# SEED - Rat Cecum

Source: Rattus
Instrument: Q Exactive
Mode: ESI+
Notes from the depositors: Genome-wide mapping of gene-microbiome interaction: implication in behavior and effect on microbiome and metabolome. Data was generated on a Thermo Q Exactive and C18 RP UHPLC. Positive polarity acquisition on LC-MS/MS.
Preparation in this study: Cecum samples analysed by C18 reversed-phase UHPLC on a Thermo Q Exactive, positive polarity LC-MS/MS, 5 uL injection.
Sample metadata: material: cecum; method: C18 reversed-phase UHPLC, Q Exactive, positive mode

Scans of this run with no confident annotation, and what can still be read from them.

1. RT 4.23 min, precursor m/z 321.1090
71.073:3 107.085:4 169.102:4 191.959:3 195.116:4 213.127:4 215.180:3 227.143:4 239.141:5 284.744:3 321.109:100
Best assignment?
Best ion formula, uncertain: C18H18NaO4+. This scan alone may not settle the call.

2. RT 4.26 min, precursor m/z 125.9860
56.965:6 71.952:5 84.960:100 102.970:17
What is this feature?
Probably not a sample metabolite as such: calcium adduct ion, CaC3H4NO2+. Confidence 0.65.

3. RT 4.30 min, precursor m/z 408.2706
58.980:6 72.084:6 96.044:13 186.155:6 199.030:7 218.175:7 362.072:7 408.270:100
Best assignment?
Best ion formula, uncertain: C21H39NNaO5+. This scan alone may not settle the call.

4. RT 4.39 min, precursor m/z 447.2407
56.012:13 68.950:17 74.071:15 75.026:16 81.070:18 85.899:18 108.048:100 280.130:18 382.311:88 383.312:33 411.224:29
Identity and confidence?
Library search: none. No formula scored well. By mass alone: 81.070 C6H9+, 74.071 C2H8N3+.

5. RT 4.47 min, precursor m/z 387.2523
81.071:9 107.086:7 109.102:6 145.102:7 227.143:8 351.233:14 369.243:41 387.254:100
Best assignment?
Ion C24H35O4+, likely [M+H]+ of C24H34O4; structure open.

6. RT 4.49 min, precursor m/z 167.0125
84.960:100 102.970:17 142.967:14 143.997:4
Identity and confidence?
Reads as inorganic or metal-containing ion. Confidence 0.80.

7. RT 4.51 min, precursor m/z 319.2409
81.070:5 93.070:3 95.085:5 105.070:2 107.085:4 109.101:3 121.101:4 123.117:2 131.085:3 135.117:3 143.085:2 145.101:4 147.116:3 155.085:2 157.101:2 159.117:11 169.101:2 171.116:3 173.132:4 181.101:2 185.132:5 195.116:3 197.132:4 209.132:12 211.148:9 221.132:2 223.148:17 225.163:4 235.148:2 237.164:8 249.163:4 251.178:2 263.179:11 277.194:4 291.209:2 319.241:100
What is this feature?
Best ion formula, uncertain: C24H31+. Confidence 0.77.
Annotated peaks: 81.070 = C6H9+; 93.070 = C7H9+; 95.085 = C7H11+; 105.070 = C8H9+; 107.085 = C8H11+; 109.101 = C8H13+; 121.101 = C9H13+ (C15H18 lost); 123.117 = C9H15+ (C15H16 lost); 131.085 = C10H11+ (C14H20 lost); 135.117 = C10H15+ (C14H16 lost); 143.085 = C11H11+ (C13H20 lost); 145.101 = C11H13+ (C13H18 lost); 147.116 = C11H15+ (C13H16 lost); 155.085 = C12H11+ (C12H20 lost); 157.101 = C12H13+ (C12H18 lost); 159.117 = C12H15+ (C12H16 lost); 169.101 = C13H13+ (C11H18 lost); 171.116 = C13H15+ (C11H16 lost); 173.132 = C13H17+ (C11H14 lost); 181.101 = C14H13+ (C10H18 lost); 185.132 = C14H17+ (C10H14 lost); 195.116 = C15H15+ (C9H16 lost); 197.132 = C15H17+ (C9H14 lost); 209.132 = C16H17+ (C8H14 lost); 211.148 = C16H19+ (C8H12 lost); 221.132 = C17H17+ (C7H14 lost); 223.148 = C17H19+ (C7H12 lost); 225.163 = C17H21+ (C7H10 lost); 235.148 = C18H19+ (C6H12 lost); 237.164 = C18H21+ (C6H10 lost); 249.163 = C19H21+ (C5H10 lost); 251.178 = C19H23+ (C5H8 lost); 263.179 = C20H23+ (C4H8 lost); 277.194 = C21H25+ (C3H6 lost); 291.209 = C22H27+ (C2H4 lost); 319.241 = C24H31+ precursor

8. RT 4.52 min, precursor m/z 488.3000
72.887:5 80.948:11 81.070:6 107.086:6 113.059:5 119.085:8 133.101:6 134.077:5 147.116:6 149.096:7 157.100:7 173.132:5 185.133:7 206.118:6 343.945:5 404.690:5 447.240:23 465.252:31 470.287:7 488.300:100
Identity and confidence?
Best ion formula, uncertain: C28H42NO6+.

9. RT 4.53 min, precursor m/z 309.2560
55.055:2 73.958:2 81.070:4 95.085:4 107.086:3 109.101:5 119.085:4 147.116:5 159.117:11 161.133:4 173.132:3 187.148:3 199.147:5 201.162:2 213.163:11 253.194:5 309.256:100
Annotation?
Best ion formula, uncertain: C23H33+. This ion alone may not settle the call. Confidence 0.68.
Annotated peaks: 55.055 = C4H7+; 81.070 = C6H9+; 95.085 = C7H11+; 107.086 = C8H11+; 109.101 = C8H13+; 119.085 = C9H11+ (C14H22 lost); 147.116 = C11H15+ (C12H18 lost); 159.117 = C12H15+ (C11H18 lost); 161.133 = C12H17+ (C11H16 lost); 173.132 = C13H17+ (C10H16 lost); 187.148 = C14H19+ (C9H14 lost); 199.147 = C15H19+ (C8H14 lost); 213.163 = C16H21+ (C7H12 lost); 253.194 = C19H25+ (C4H8 lost); 309.256 = C23H33+ precursor

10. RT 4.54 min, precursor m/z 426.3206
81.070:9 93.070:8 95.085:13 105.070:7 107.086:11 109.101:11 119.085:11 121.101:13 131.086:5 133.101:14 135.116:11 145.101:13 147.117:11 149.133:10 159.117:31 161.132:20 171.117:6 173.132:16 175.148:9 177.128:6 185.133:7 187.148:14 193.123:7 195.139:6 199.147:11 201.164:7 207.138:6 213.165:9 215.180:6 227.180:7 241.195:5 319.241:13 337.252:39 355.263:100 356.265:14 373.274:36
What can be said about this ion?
Likely Muricholic acid, CC(CCC(=O)O)C1CCC2C3C(O)C(O)C4CC(O)CCC4(C)C3CCC12C (C24H40O5, [M+NH4]+). Confidence 0.73.
Candidates for C24H40O5 [M+NH4]+, with the chance of each: Muricholic acid, CC(CCC(=O)O)C1CCC2C3C(O)C(O)C4CC(O)CCC4(C)C3CCC12C 73%; CC(CCC(=O)O)C1CCC2C3C(O)CC4CC(O)CCC4(C)C3C(O)CC12C 5%; other 22%
Annotated peaks: 81.070 = C6H9+; 93.070 = C7H9+; 95.085 = C7H11+; 105.070 = C8H9+; 107.086 = C8H11+; 109.101 = C8H13+; 119.085 = C9H11+; 121.101 = C9H13+; 131.086 = C10H11+; 133.101 = C10H13+; 135.116 = C10H15+; 145.101 = C11H13+; 147.117 = C11H15+; 149.133 = C11H17+; 159.117 = C12H15+; 161.132 = C12H17+; 171.117 = C13H15+; 173.132 = C13H17+; 175.148 = C13H19+; 177.128 = C12H17O+; 185.133 = C14H17+; 187.148 = C14H19+; 193.123 = C12H17O2+; 195.139 = C12H19O2+; 199.147 = C15H19+; 201.164 = C15H21+; 207.138 = C13H19O2+; 215.180 = C16H23+; 227.180 = C17H23+ (C7H21NO5 lost); 337.252 = C24H33O+ (H11NO4 lost); 355.263 = C24H35O2+ (H9NO3 lost); 373.274 = C24H37O3+ (2 H2O + NH3 lost)

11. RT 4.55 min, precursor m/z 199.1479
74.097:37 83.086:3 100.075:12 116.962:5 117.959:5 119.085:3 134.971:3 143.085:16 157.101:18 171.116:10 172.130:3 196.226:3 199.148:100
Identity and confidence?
Best ion formula, uncertain: C15H19+.

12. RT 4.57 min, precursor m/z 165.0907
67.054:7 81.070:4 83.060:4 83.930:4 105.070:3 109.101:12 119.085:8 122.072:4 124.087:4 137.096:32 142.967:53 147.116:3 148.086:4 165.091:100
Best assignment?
Ion formula C10H13O2+; adduct and structure open. May be an in-source fragment. Confidence 0.99.
Annotated peaks: 67.054 = C5H7+ (C5H6O2 lost); 81.070 = C6H9+ (C4H4O2 lost); 105.070 = C8H9+ (C2H4O2 lost); 109.101 = C8H13+ (C2O2 lost); 119.085 = C9H11+ (CH2O2 lost); 137.096 = C9H13O+ (CO lost); 165.091 = C10H13O2+ precursor

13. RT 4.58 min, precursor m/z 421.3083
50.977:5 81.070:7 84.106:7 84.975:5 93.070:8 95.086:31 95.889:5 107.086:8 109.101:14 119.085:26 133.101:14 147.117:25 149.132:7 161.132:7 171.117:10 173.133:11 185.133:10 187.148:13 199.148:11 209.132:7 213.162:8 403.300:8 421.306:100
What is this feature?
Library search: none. No formula scored well. By mass alone: 173.133 C13H17+, 171.117 C13H15+, 161.132 C12H17+, 149.132 C11H17+, 133.101 C10H13+, 119.085 C9H11+, 109.101 C8H13+, 107.086 C8H11+, 95.086 C7H11+, 93.070 C7H9+, 81.070 C6H9+.

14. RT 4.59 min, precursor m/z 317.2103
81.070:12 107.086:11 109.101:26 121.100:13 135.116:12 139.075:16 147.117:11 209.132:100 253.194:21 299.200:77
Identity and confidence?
Ion formula C20H29O3+; adduct and structure open. Confidence 1.00.
Annotated peaks: 81.070 = C6H9+; 107.086 = C8H11+; 109.101 = C8H13+; 121.100 = C9H13+ (C11H16O3 lost); 135.116 = C10H15+ (C10H14O3 lost); 139.075 = C8H11O2+ (C12H18O lost); 147.117 = C11H15+ (C9H14O3 lost); 253.194 = C19H25+ (CH2O2 + H2O lost); 299.200 = C20H27O2+ (H2O lost)

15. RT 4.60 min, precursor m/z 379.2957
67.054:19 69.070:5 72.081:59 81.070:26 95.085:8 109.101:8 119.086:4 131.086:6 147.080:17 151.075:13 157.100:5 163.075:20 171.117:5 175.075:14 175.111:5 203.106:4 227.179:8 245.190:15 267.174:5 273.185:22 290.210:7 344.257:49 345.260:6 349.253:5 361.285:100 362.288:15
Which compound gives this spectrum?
Ion C22H39N2O3+, likely [M+H]+ of C22H38N2O3; structure open. Confidence 0.89.
Annotated peaks: 67.054 = C5H7+; 69.070 = C5H9+; 72.081 = C4H10N+; 81.070 = C6H9+; 95.085 = C7H11+; 109.101 = C8H13+; 119.086 = C9H11+; 131.086 = C10H11+; 147.080 = C10H11O+; 151.075 = C9H11O2+; 157.100 = C12H13+; 163.075 = C10H11O2+; 171.117 = C13H15+; 175.075 = C11H11O2+; 175.111 = C12H15O+; 203.106 = C13H15O2+ (C9H24N2O lost); 245.190 = C17H25O+ (C5H14N2O2 lost); 290.210 = C18H28NO2+ (C4H11NO lost); 344.257 = C22H34NO2+ (H2O + NH3 lost); 361.285 = C22H37N2O2+ (H2O lost)

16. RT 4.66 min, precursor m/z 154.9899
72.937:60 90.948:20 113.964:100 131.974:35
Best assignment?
Reads as inorganic or metal-containing ion. Confidence 0.80.
